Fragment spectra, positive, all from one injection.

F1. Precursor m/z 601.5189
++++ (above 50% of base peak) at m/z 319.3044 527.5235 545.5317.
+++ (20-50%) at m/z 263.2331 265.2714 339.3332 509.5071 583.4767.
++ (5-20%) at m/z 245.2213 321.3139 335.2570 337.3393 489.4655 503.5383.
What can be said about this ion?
Ion formula probably C39H69O4+. Retention 22.3 min.

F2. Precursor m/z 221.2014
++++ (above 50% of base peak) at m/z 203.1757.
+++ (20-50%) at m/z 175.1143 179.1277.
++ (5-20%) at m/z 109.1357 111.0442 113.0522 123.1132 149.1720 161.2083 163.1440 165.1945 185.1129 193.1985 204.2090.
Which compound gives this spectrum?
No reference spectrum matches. Formula: undetermined. Retention 13.9 min.

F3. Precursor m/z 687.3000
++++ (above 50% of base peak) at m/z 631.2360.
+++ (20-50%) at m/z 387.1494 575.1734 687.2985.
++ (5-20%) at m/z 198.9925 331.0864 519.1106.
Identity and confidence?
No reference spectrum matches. Candidate ion formulas, none certain: C34H48NaO13+ 0.09. Retention 9.3 min.

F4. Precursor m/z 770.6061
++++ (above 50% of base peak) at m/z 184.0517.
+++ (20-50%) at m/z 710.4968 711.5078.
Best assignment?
Ion formula probably C44H85NO7P+. Class: Glycerophospholipids. Estimated probability 0.74. Retention 20.2 min.

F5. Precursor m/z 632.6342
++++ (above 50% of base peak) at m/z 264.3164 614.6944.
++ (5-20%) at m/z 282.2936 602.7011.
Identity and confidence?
Likely inorganic or metal-containing ion. Estimated probability 0.80. Retention 25.2 min.

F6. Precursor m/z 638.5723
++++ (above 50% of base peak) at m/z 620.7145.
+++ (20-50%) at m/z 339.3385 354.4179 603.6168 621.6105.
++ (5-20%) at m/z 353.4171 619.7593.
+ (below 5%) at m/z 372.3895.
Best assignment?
Ion formula probably C39H76NO5+. This scan alone may not settle the call. Much of the strong signal is not assigned to this ion. Retention 23.2 min.

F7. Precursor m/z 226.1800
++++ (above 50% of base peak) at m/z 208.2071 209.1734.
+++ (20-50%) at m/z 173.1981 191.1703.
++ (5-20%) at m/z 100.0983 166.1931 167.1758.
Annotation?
The ion is C13H24NO2+. This scan alone may not settle the call. Much of the strong signal is not assigned to this ion. Retention 9.7 min.

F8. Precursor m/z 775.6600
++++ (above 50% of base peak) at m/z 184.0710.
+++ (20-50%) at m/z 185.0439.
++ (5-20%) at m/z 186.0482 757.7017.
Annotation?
Ion formula probably C44H90N2O6P+. The selected precursor is its M+2 isotope peak. Retention 22.6 min.

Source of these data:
MS platform: LTQ Velos ETD
Method: lipidomics LC-MS/MS positive mode
Run type: pooled QC
Title: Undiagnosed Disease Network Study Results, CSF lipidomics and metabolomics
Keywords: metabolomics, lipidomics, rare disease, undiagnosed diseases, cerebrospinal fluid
